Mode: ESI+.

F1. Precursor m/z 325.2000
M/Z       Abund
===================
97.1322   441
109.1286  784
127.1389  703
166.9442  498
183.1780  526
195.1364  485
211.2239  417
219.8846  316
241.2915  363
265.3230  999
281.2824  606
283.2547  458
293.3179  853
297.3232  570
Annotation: The ion is C18H29O5+. A better scan would help confirm this. Some main peaks are unassigned, so the spectrum may be mixed. Eluted at 403 s.

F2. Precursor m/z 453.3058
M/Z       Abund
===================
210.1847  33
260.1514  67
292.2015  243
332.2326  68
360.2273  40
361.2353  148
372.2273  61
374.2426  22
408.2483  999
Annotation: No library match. Ranked ion formulas (unconfirmed): C23H41N4O5+ (100% of fragment height). Neutral losses: C2H7N to 408.2483. Eluted at 388 s.

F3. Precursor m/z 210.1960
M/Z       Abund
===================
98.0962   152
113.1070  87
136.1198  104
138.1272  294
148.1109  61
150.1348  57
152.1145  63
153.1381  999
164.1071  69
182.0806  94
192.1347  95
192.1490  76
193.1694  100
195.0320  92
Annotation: Tentative composition C12H24N3+. Eluted at 426 s.
Peak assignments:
- 98.0962 C6H12N+ (C6H12N2 lost)
- 113.1070 C6H13N2+ (C6H11N lost)
- 138.1272 C9H16N+ (C3H8N2 lost)
- 153.1381 C9H17N2+ (C3H7N lost)
- 193.1694 C12H21N2+ (NH3 lost)
Possible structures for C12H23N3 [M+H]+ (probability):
- CC12CN3CC(C)(CN(C1)C3(C)C)C2N: 5%
- CC(C)C12CN3CN(CC(C)(C3)C1N)C2: 4%
- CCCC12CN3CN(CC(C)(C3)C1N)C2: 3%
- other: 88%

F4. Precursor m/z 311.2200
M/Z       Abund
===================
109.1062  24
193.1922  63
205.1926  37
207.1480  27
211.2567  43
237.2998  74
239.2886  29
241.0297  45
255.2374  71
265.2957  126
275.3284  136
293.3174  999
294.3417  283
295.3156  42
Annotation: The ion is C18H31O4+. A better scan would help confirm this. Some main peaks are unassigned, so the spectrum may be mixed. Eluted at 472 s.

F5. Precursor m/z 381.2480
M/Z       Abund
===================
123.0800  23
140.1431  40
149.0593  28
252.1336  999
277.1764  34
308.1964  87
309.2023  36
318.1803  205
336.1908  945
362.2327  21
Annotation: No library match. Ranked ion formulas (unconfirmed): C19H33N4O4+ (100% of fragment height). If right, neutral C19H32N4O4, [M+H]+. Under C19H33N4O4+: peaks explained: 336.1908 C17H26N3O4+, 318.1803 C17H24N3O3+, 308.1964 C16H26N3O3+, 252.1336 C12H18N3O3+, 140.1431 C9H18N+. Neutral losses: C2H7N to 336.1908. Eluted at 393 s.

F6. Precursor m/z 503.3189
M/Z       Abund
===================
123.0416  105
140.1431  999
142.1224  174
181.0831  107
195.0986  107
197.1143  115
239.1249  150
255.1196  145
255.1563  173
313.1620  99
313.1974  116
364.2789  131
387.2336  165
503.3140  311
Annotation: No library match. Formula: undetermined. Small ions: 140.1431 C9H18N+. Eluted at 450 s.

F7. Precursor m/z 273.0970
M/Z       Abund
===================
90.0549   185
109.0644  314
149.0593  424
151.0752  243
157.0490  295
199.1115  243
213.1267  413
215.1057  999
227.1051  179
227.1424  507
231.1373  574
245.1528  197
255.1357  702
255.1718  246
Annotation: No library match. Formula: undetermined. Small ions: 90.0549 C3H8NO2+. Eluted at 415 s.

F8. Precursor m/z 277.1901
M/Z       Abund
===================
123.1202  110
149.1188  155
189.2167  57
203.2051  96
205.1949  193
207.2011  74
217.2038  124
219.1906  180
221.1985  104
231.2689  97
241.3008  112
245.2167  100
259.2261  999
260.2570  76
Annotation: Tentative composition C16H25N2O2+. A better scan would help confirm this. Some main peaks are unassigned, so the spectrum may be mixed. Eluted at 400 s.

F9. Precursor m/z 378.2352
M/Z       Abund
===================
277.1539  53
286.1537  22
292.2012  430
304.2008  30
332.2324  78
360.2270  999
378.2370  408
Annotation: Likely formula C20H31N3O4 ([M+H]+, ion C20H32N3O4+). Eluted at 391 s.
Peak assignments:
- 277.1539 C15H21N2O3+ (C5H11NO lost)
- 292.2012 C16H26N3O2+ (C4H6O2 lost)
- 332.2324 C19H30N3O2+ (CH2O2 lost)
- 360.2270 C20H30N3O3+ (H2O lost)
- 378.2370 C20H32N3O4+ (precursor)
Possible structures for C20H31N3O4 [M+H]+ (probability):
- CC(C)(C)C(=O)Nc1cc(NC(=O)C(C)(C)C)cc(NC(=O)C(C)(C)O)c1 (in silico): 15%
- other: 85%

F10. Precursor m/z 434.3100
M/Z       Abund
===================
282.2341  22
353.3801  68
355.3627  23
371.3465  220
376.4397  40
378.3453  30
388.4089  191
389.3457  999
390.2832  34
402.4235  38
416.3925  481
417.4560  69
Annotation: Tentative composition C23H40N5O3+. Another ion of the same compound would help confirm this. Some main peaks are unassigned, so the spectrum may be mixed. Eluted at 469 s.

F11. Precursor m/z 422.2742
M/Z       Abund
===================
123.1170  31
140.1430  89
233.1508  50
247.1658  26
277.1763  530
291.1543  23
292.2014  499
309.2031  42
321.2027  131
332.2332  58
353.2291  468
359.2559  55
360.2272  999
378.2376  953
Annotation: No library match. Formula: undetermined. Small ions: 140.1430 C9H18N+. Eluted at 379 s.

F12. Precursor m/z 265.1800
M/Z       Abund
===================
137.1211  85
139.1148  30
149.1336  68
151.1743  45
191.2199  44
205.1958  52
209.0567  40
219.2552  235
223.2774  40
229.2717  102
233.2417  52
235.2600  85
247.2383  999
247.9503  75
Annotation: The ion is C16H25O3+. A better scan would help confirm this. Some main peaks are unassigned, so the spectrum may be mixed. Eluted at 415 s.

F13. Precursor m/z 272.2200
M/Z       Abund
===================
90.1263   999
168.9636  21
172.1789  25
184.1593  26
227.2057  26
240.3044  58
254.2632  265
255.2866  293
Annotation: The ion is C15H30NO3+. A better scan would help confirm this. Some main peaks are unassigned, so the spectrum may be mixed. Eluted at 447 s.

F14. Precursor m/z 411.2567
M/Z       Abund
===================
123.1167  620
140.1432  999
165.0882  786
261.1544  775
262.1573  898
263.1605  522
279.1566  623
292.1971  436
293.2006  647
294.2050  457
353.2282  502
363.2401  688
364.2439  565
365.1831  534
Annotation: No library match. Formula: undetermined. Small ions: 140.1432 C9H18N+, 123.1167 C9H15+. Eluted at 418 s.

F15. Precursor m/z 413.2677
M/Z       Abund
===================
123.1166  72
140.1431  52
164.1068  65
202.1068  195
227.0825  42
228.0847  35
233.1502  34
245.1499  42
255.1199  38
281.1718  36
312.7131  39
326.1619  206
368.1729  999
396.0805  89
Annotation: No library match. Formula: undetermined. Small ions: 140.1431 C9H18N+, 123.1166 C9H15+. Eluted at 434 s.

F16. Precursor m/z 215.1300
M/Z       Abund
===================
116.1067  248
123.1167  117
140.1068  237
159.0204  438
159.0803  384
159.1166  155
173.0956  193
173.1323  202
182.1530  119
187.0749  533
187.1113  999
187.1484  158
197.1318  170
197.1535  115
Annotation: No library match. Formula: undetermined. Small ions: 173.1323 C13H17+, 159.1166 C12H15+, 123.1167 C9H15+. Eluted at 401 s.

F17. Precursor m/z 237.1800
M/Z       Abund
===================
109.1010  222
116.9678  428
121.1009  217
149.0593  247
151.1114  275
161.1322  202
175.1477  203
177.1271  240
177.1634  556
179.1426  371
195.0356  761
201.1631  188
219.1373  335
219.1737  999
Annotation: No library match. Formula: undetermined. Eluted at 461 s.

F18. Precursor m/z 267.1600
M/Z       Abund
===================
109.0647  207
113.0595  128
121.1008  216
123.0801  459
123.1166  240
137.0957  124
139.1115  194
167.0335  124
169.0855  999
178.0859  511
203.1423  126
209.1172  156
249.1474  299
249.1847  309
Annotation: Tentative composition C15H23O4+. Eluted at 393 s.
Peak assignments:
- 109.0647 C7H9O+ (C8H14O3 lost)
- 113.0595 C6H9O2+ (C9H14O2 lost)
- 121.1008 C9H13+ (C6H10O4 lost)
- 123.0801 C8H11O+ (C7H12O3 lost)
- 123.1166 C9H15+ (C6H8O4 lost)
- 137.0957 C9H13O+ (C6H10O3 lost)
- 139.1115 C9H15O+ (C6H8O3 lost)
- 167.0335 C8H7O4+ (C7H16 lost)
- 169.0855 C9H13O3+ (C6H10O lost)
- 203.1423 C14H19O+ (CH2O2 + H2O lost)
- 209.1172 C12H17O3+ (C3H6O lost)
- 249.1474 C15H21O3+ (H2O lost)

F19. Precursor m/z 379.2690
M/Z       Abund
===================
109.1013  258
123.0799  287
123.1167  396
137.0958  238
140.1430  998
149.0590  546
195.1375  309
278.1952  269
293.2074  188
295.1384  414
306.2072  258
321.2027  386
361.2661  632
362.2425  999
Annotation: Tentative composition C20H35N4O3+. Eluted at 455 s.
Peak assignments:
- 109.1013 C8H13+
- 123.0799 C8H11O+
- 123.1167 C9H15+
- 137.0958 C9H13O+
- 140.1430 C9H18N+
- 149.0590 C9H9O2+
- 195.1375 C12H19O2+ (C8H16N4O lost)
- 293.2074 C16H27N3O2+•
- 306.2072 C18H28NO3+ (C2H7N3 lost)
- 321.2027 C17H27N3O3+•
- 362.2425 C20H32N3O3+ (NH3 lost)

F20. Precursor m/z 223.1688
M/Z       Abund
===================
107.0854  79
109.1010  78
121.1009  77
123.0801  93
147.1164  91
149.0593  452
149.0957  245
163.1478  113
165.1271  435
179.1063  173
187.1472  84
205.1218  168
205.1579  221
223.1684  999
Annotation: Likely formula C14H22O2 ([M+H]+, ion C14H23O2+). Eluted at 411 s.
Peak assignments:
- 107.0854 C8H11+ (C6H12O2 lost)
- 109.1010 C8H13+ (C6H10O2 lost)
- 121.1009 C9H13+ (C5H10O2 lost)
- 123.0801 C8H11O+ (C6H12O lost)
- 147.1164 C11H15+ (C3H8O2 lost)
- 149.0957 C10H13O+ (C4H10O lost)
- 163.1478 C12H19+ (C2H4O2 lost)
- 165.1271 C11H17O+ (C3H6O lost)
- 179.1063 C11H15O2+ (C3H8 lost)
- 187.1472 C14H19+ (2 H2O lost)
- 205.1579 C14H21O+ (H2O lost)
- 223.1684 C14H23O2+ (precursor)

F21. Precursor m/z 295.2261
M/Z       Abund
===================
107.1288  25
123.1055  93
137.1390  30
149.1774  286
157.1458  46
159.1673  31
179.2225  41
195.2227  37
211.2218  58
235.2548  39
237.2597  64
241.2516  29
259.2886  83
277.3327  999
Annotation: The ion is C18H31O3+. A better scan would help confirm this. Some main peaks are unassigned, so the spectrum may be mixed. Eluted at 467 s.

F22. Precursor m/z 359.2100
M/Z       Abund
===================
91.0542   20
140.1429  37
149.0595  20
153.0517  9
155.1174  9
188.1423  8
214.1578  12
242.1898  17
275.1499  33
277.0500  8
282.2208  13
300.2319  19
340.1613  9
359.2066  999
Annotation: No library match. Formula: undetermined. Small ions: 140.1429 C9H18N+, 91.0542 C7H7+. Eluted at 469 s.

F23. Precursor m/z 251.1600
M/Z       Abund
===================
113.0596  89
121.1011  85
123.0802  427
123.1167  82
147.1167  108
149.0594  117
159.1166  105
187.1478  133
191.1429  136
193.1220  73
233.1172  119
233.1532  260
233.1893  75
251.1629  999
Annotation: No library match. Formula: undetermined. Small ions: 123.1167 C9H15+. Eluted at 429 s.

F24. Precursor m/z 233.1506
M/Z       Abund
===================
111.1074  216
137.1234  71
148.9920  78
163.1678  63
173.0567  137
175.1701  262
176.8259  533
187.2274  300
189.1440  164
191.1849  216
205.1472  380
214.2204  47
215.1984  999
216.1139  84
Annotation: Tentative composition C13H22NaO2+. Another ion of the same compound would help confirm this. Some main peaks are unassigned, so the spectrum may be mixed. Eluted at 403 s.

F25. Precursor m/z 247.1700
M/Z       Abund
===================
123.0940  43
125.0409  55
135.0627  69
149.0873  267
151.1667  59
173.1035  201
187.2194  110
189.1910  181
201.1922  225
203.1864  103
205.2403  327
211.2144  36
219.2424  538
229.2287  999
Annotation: Tentative composition C16H23O2+. A better scan would help confirm this. Some main peaks are unassigned, so the spectrum may be mixed. Eluted at 390 s.

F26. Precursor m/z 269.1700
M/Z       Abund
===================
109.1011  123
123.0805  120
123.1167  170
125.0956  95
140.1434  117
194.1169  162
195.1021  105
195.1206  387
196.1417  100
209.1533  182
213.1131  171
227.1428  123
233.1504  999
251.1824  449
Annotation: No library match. Formula: undetermined. Neutral losses: 2 H2O to 233.1504. Small ions: 140.1434 C9H18N+, 123.1167 C9H15+, 109.1011 C8H13+. Eluted at 418 s.

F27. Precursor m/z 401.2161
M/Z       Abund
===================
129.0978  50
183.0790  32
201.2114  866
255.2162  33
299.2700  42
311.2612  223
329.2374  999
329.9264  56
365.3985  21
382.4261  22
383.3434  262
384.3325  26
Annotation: The ion is C20H33O8+. A better scan would help confirm this. Some main peaks are unassigned, so the spectrum may be mixed. Eluted at 448 s.

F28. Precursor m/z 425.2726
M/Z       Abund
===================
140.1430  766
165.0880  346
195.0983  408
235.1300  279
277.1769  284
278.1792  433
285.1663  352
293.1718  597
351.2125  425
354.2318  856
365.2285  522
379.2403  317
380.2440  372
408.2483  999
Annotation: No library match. Formula: undetermined. Neutral losses: NH3 to 408.2483. Small ions: 140.1430 C9H18N+. Eluted at 382 s.

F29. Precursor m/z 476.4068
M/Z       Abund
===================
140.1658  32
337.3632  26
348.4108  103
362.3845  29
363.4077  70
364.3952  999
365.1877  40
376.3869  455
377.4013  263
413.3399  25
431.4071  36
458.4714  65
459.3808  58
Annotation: Tentative composition C30H54NO3+. Eluted at 473 s.
Peak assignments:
- 364.3952 C25H50N+ (C5H4O3 lost)
- 459.3808 C30H51O3+ (NH3 lost)

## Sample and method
Source: Homo sapiens
Instrument: LTQ Orbitrap Velos
This injection: time: 0 h; method: lipidomics LC-MS/MS positive mode, HSS T3 column, LTQ Orbitrap Velos; treatment: mock infection; material: primary human airway epithelial cells
Project: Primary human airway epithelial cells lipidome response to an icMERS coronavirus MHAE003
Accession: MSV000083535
